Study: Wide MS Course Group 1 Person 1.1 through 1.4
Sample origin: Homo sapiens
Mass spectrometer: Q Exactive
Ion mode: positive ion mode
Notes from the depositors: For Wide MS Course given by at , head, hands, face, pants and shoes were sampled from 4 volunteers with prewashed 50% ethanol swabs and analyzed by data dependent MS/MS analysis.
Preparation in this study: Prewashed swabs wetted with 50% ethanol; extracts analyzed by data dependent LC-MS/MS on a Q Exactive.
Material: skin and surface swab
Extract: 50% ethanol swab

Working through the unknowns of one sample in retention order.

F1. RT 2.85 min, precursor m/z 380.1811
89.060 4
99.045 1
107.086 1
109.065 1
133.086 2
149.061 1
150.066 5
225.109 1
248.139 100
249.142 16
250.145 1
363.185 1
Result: Likely CCCCCC(=O)Cc1cnc2ccn(C3OC(CO)C(O)C3O)c(=O)n12 (C18H25N3O6, [M+H]+). Class: Pyrimidine nucleosides.
Fragment ions: 150.066 C7H8N3O+; 248.139 C13H18N3O2+ (piece *n1ccc2ncc(CC(=O)CCCCC)n2c1=O)
Chance of each structure for C18H25N3O6 [M+H]+: 0.76 CCCCCC(=O)Cc1cnc2ccn(C3OC(CO)C(O)C3O)c(=O)n12; 0.24 not listed

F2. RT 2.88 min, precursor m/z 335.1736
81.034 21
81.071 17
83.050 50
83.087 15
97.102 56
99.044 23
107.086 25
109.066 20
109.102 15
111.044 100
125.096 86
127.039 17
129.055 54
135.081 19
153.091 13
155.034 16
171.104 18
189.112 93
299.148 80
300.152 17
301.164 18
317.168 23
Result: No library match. Formula: undetermined. Fragments with one fitting formula: 135.081 C9H11O+, 129.055 C6H9O3+, 127.039 C6H7O3+, 125.096 C8H13O+, 111.044 C6H7O2+, 109.102 C8H13+, 107.086 C8H11+, 99.044 C5H7O2+, 97.102 C7H13+, 83.050 C5H7O+, 81.071 C6H9+, 81.034 C5H5O+.

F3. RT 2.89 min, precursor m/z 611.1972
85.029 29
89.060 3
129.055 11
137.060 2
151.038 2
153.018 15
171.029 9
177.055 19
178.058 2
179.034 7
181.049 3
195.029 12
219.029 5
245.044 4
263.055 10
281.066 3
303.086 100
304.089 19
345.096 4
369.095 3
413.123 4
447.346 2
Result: [M+H]+ of C28H34O15; a weak lead is Hesperidin, COc1ccc(C2CC(=O)c3c(O)cc(OC4OC(COC5OC(C)C(O)C(O)C5O)C(O)C(O)C4O)cc3O2)cc1O or something close to it. Class: Flavonoids.
Fragment ions: 85.029 C4H5O2+; 129.055 C6H9O3+; 153.018 C7H5O4+; 171.029 C7H7O5+; 177.055 C10H9O3+; 179.034 C9H7O4+; 195.029 C9H7O5+; 219.029 C11H7O5+; 245.044 C13H9O5+; 263.055 C13H11O6+; 303.086 C16H15O6+
Chance of each structure for C28H34O15 [M+H]+: 0.51 Hesperidin, COc1ccc(C2CC(=O)c3c(O)cc(OC4OC(COC5OC(C)C(O)C(O)C5O)C(O)C(O)C4O)cc3O2)cc1O; 0.15 Neohesperidin, COc1ccc(C2CC(=O)c3c(O)cc(OC4OC(CO)C(O)C(O)C4OC4OC(C)C(O)C(O)C4O)cc3O2)cc1O; 0.34 not listed

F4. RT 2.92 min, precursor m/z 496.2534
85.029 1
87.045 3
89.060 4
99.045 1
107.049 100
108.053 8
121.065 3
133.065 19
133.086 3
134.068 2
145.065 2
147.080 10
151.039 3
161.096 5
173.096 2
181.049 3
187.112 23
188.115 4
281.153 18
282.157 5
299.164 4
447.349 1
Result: [M+NH4]+ of C25H34O9; a weak lead is OCC1OC(OC(CCc2ccc(O)cc2)CC(O)CCc2ccc(O)cc2)C(O)C(O)C1O or something close to it.
Fragment ions: 107.049 C7H7O+; 133.065 C9H9O+; 147.080 C10H11O+; 161.096 C11H13O+; 187.112 C13H15O+
Chance of each structure for C25H34O9 [M+NH4]+: 0.52 OCC1OC(OC(CCc2ccc(O)cc2)CC(O)CCc2ccc(O)cc2)C(O)C(O)C1O; 0.06 OCC1OC(OC(CCc2ccc(O)cc2)C(O)CCCc2ccc(O)cc2)C(O)C(O)C1O; 0.42 not listed

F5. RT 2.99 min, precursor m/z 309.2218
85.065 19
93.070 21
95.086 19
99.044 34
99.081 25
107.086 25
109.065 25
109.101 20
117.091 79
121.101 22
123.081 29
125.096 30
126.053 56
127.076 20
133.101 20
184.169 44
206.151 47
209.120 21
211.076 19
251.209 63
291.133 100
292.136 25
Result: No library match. Formula: undetermined. Fragments with one fitting formula: 133.101 C10H13+, 125.096 C8H13O+, 123.081 C8H11O+, 121.101 C9H13+, 117.091 C6H13O2+, 109.101 C8H13+, 109.065 C7H9O+, 107.086 C8H11+, 99.081 C6H11O+, 99.044 C5H7O2+, 95.086 C7H11+, 93.070 C7H9+, 85.065 C5H9O+.

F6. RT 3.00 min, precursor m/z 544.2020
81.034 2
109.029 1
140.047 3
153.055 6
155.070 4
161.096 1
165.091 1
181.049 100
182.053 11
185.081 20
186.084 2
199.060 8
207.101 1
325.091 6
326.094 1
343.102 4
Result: [M+NH4]+ of C24H30O13; a weak lead is COc1cc(C(=O)OCC2OC(Oc3cc(OC)c(OC)c(OC)c3)C(O)C(O)C2O)cc(OC)c1O or something close to it. Class: Tannins.
Fragment ions: 153.055 C8H9O3+; 155.070 C8H11O3+; 181.049 C9H9O4+; 185.081 C9H13O4+; 199.060 C9H11O5+; 325.091 C15H17O8+; 343.102 C15H19O9+
Chance of each structure for C24H30O13 [M+NH4]+: 0.38 COc1cc(C(=O)OCC2OC(Oc3cc(OC)c(OC)c(OC)c3)C(O)C(O)C2O)cc(OC)c1O; 0.62 not listed

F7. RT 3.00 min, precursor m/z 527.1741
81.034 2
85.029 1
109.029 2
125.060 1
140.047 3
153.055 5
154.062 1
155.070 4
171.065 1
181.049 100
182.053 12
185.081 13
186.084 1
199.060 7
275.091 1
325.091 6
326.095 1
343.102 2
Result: [M+H]+ of C24H30O13; a weak lead is COc1cc(C(=O)OCC2OC(Oc3cc(OC)c(OC)c(OC)c3)C(O)C(O)C2O)cc(OC)c1O or something close to it. Class: Tannins.
Fragment ions: 153.055 C8H9O3+; 155.070 C8H11O3+; 181.049 C9H9O4+; 185.081 C9H13O4+; 199.060 C9H11O5+; 325.091 C15H17O8+
Chance of each structure for C24H30O13 [M+H]+: 0.12 COc1cc(C(=O)OCC2OC(Oc3cc(OC)c(OC)c(OC)c3)C(O)C(O)C2O)cc(OC)c1O; 0.04 COc1cc(OC)c(OC2OC(COC(=O)c3cc(OC)c(O)c(OC)c3)C(O)C(O)C2O)c(OC)c1 (in silico); 0.84 not listed

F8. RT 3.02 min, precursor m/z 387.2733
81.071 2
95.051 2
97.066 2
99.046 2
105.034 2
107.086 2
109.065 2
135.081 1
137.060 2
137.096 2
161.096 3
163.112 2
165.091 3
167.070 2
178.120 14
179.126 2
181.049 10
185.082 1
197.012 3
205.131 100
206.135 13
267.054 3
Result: Ion formula probably C20H36N4NaO2+. A better scan would help confirm this.
Fragment ions: 178.120 C9H17NNaO+; 205.131 C10H18N2NaO+ (loss of C10H18N2O)

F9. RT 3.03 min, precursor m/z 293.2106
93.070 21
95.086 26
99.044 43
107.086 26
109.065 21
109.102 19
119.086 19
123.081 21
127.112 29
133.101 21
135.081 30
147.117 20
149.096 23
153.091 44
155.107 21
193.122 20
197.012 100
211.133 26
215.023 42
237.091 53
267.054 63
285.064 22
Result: Ion C18H29O3+, likely [M+H]+ of C18H28O3; structure open.
Fragment ions: 93.070 C7H9+; 95.086 C7H11+ (loss of C11H18O3); 99.044 C5H7O2+ (loss of C13H22O); 107.086 C8H11+ (loss of C10H18O3); 109.065 C7H9O+ (loss of C11H20O2); 109.102 C8H13+ (loss of C10H16O3); 119.086 C9H11+ (loss of C9H18O3); 123.081 C8H11O+ (loss of C10H18O2); 127.112 C8H15O+ (loss of C10H14O2); 133.101 C10H13+ (loss of C8H16O3); 135.081 C9H11O+ (loss of C9H18O2); 147.117 C11H15+ (loss of C7H14O3); 149.096 C10H13O+ (loss of C8H16O2); 153.091 C9H13O2+ (loss of C9H16O); 155.107 C9H15O2+ (loss of C9H14O); 193.122 C12H17O2+ (loss of C6H12O); 211.133 C12H19O3+ (loss of C6H10)

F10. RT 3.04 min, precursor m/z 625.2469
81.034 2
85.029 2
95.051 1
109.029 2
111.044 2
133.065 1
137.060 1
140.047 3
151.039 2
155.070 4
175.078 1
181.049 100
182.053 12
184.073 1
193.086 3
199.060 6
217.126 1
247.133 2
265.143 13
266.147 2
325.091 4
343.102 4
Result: [M+H]+ of C30H40O14; a weak lead is COc1cc(C(=O)OCC2OC(OC3CC4(C)COC(C)(C3)C4(O)C=CC(C)=CC(=O)O)C(O)C(O)C2O)cc(OC)c1O or something close to it.
Fragment ions: 155.070 C8H11O3+; 181.049 C9H9O4+; 199.060 C9H11O5+; 265.143 C15H21O4+; 325.091 C15H17O8+
Chance of each structure for C30H40O14 [M+H]+: 0.64 COc1cc(C(=O)OCC2OC(OC3CC4(C)COC(C)(C3)C4(O)C=CC(C)=CC(=O)O)C(O)C(O)C2O)cc(OC)c1O; 0.36 not listed

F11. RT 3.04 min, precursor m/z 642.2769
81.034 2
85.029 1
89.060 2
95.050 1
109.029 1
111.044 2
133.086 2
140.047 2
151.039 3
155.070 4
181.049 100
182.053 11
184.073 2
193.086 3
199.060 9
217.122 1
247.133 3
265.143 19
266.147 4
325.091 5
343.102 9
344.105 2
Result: [M+NH4]+ of C30H40O14; a weak lead is COc1cc(C(=O)OCC2OC(OC3CC4(C)COC(C)(C3)C4(O)C=CC(C)=CC(=O)O)C(O)C(O)C2O)cc(OC)c1O or something close to it.
Fragment ions: 155.070 C8H11O3+; 181.049 C9H9O4+; 199.060 C9H11O5+; 265.143 C15H21O4+; 325.091 C15H17O8+; 343.102 C15H19O9+
Chance of each structure for C30H40O14 [M+NH4]+: 0.57 COc1cc(C(=O)OCC2OC(OC3CC4(C)COC(C)(C3)C4(O)C=CC(C)=CC(=O)O)C(O)C(O)C2O)cc(OC)c1O; 0.43 not listed

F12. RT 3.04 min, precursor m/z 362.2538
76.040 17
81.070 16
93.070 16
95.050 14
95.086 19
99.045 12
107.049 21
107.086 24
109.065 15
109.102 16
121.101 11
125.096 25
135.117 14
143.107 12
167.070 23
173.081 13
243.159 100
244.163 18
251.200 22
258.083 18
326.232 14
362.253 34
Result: Ion C18H36NO6+, likely [M+NH4]+ of C18H32O6; structure open. A better scan would help confirm this.
Fragment ions: 81.070 C6H9+; 93.070 C7H9+; 95.050 C6H7O+; 95.086 C7H11+; 99.045 C5H7O2+; 107.049 C7H7O+; 107.086 C8H11+; 109.065 C7H9O+; 109.102 C8H13+; 121.101 C9H13+; 125.096 C8H13O+; 135.117 C10H15+; 143.107 C8H15O2+; 167.070 C9H11O3+ (loss of C9H25NO3); 173.081 C8H13O4+ (loss of C10H23NO2); 243.159 C13H23O4+ (loss of C5H13NO2); 251.200 C16H27O2+ (loss of C2H9NO4); 326.232 C18H32NO4+ (loss of 2 H2O); 362.253 C18H36NO6+ (precursor)

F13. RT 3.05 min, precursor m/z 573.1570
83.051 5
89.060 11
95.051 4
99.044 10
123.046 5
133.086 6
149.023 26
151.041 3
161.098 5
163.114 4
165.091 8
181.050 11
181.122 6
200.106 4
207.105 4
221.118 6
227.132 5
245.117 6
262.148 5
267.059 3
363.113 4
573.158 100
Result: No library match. Formula: undetermined. Fragments with one fitting formula: 133.086 C6H13O3+, 99.044 C5H7O2+, 89.060 C4H9O2+.

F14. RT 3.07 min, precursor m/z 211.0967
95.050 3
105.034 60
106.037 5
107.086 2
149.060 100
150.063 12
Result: Likely 2-(2-Hydroxyethoxy)ethyl benzoate, O=C(OCCOCCO)c1ccccc1 (C11H14O4, [M+H]+).
Fragment ions: 105.034 C7H5O+ benzoyl; 149.060 C9H9O2+ (piece *CCOC(=O)c1ccccc1)
Chance of each structure for C11H14O4 [M+H]+: 0.76 2-(2-Hydroxyethoxy)ethyl benzoate, O=C(OCCOCCO)c1ccccc1; 0.24 not listed

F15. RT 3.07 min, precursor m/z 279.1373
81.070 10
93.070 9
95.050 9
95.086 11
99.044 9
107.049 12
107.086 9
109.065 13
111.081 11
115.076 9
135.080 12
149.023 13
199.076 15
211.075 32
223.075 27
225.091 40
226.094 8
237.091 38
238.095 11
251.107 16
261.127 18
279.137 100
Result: Ion C19H19O2+, likely [M+H]+ of C19H18O2; structure open.
Fragment ions: 81.070 C6H9+ (loss of C13H10O2); 93.070 C7H9+ (loss of C12H10O2); 95.050 C6H7O+ (loss of C13H12O); 95.086 C7H11+ (loss of C12H8O2); 99.044 C5H7O2+ (loss of C14H12); 107.049 C7H7O+ (loss of C12H12O); 107.086 C8H11+ (loss of C11H8O2); 109.065 C7H9O+ (loss of C12H10O); 111.081 C7H11O+ (loss of C12H8O); 115.076 C6H11O2+ (loss of C13H8); 135.080 C9H11O+ (loss of C10H8O); 199.076 C13H11O2+ (loss of C6H8); 211.075 C14H11O2+ (loss of C5H8); 223.075 C15H11O2+ (loss of C4H8); 225.091 C15H13O2+ (loss of C4H6); 237.091 C16H13O2+ (loss of C3H6); 251.107 C17H15O2+ (loss of C2H4); 261.127 C19H17O+ (loss of H2O); 279.137 C19H19O2+ (precursor)
Chance of each structure for C19H18O2 [M+H]+: 0.20 Oc1ccc2cc1-c1cc(ccc1O)CCC=CC=CC2; 0.08 Oc1ccc2cc1Oc1ccc(cc1)CCC=CC=CC2; 0.72 not listed

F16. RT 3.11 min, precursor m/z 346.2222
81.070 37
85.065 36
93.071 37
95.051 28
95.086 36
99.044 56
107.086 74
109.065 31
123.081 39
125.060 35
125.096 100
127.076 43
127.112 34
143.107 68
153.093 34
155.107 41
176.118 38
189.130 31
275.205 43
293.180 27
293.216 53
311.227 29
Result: Ion formula probably C17H32NO6+.
Fragment ions: 81.070 C6H9+; 85.065 C5H9O+; 95.086 C7H11+; 99.044 C5H7O2+; 107.086 C8H11+; 109.065 C7H9O+; 123.081 C8H11O+; 125.060 C7H9O2+; 125.096 C8H13O+; 127.076 C7H11O2+; 127.112 C8H15O+; 143.107 C8H15O2+; 155.107 C9H15O2+ (loss of C8H17NO4)

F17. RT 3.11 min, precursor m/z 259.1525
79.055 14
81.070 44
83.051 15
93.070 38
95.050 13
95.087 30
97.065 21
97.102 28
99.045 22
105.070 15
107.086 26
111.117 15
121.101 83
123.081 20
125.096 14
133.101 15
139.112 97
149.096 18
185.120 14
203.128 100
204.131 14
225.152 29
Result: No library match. Formula: undetermined. Fragments with one fitting formula: 139.112 C9H15O+, 133.101 C10H13+, 125.096 C8H13O+, 123.081 C8H11O+, 121.101 C9H13+, 111.117 C8H15+, 107.086 C8H11+, 105.070 C8H9+, 99.045 C5H7O2+, 97.102 C7H13+, 97.065 C6H9O+, 93.070 C7H9+, 81.070 C6H9+, 79.055 C6H7+.

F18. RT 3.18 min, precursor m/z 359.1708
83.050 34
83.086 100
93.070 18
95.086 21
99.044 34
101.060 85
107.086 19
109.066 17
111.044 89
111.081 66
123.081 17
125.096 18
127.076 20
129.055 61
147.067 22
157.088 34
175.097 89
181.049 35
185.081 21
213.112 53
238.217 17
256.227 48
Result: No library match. Candidate ion formulas, none certain: C17H27O8+ (86% of fragment height); C18H23N4O4+ (95% of fragment height). Mass differences fit C6H10O4 to 213.112. Fragments with one fitting formula: 129.055 C6H9O3+, 127.076 C7H11O2+, 125.096 C8H13O+, 123.081 C8H11O+, 111.081 C7H11O+, 111.044 C6H7O2+, 107.086 C8H11+, 101.060 C5H9O2+, 99.044 C5H7O2+, 95.086 C7H11+, 93.070 C7H9+, 83.086 C6H11+, 83.050 C5H7O+.

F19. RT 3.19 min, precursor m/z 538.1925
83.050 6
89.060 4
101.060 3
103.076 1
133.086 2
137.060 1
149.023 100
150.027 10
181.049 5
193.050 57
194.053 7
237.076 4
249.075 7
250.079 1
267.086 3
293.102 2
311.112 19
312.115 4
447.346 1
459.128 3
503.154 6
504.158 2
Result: Ion formula probably C25H32NO12+.
Fragment ions: 83.050 C5H7O+; 149.023 C8H5O3+; 181.049 C9H9O4+; 193.050 C10H9O4+; 237.076 C12H13O5+; 249.075 C13H13O5+; 311.112 C15H19O7+; 503.154 C25H27O11+ (loss of H2O + NH3)

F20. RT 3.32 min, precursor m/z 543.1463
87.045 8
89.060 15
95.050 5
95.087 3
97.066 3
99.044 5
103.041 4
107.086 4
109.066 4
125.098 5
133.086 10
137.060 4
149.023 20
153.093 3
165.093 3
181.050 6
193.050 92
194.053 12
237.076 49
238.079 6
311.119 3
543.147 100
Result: Ion formula probably C25H28NaO12+.
Fragment ions: 87.045 C4H7O2+; 89.060 C4H9O2+; 95.050 C6H7O+; 99.044 C5H7O2+; 107.086 C8H11+; 133.086 C6H13O3+; 137.060 C8H9O2+; 149.023 C8H5O3+; 181.050 C9H9O4+; 193.050 C10H9O4+; 237.076 C12H13O5+; 543.147 C25H28NaO12+ (precursor)

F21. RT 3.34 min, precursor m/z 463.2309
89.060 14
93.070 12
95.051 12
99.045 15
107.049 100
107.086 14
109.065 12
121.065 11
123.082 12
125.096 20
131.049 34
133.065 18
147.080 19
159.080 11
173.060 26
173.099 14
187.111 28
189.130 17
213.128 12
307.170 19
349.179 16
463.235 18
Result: [M+H]+ of C25H34O8; a weak lead is OCC1OC(OC(CCCCc2ccc(O)cc2)CCc2ccc(O)cc2)C(O)C(O)C1O or something close to it.
Fragment ions: 89.060 C4H9O2+; 93.070 C7H9+; 99.045 C5H7O2+; 107.049 C7H7O+; 107.086 C8H11+; 109.065 C7H9O+; 121.065 C8H9O+; 125.096 C8H13O+; 131.049 C9H7O+; 133.065 C9H9O+; 147.080 C10H11O+; 159.080 C11H11O+; 173.060 C11H9O2+; 187.111 C13H15O+; 213.128 C15H17O+; 349.179 C23H25O3+ (loss of C2H10O5); 463.235 C25H35O8+ (precursor)

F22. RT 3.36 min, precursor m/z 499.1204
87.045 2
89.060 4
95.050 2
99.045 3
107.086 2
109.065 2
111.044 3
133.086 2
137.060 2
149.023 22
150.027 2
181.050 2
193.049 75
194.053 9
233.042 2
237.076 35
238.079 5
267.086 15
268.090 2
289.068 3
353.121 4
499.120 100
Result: Ion formula probably C23H24NaO11+.
Fragment ions: 89.060 C4H9O2+; 111.044 C6H7O2+; 149.023 C8H5O3+; 193.049 C10H9O4+; 237.076 C12H13O5+; 267.086 C13H15O6+; 499.120 C23H24NaO11+ (precursor)
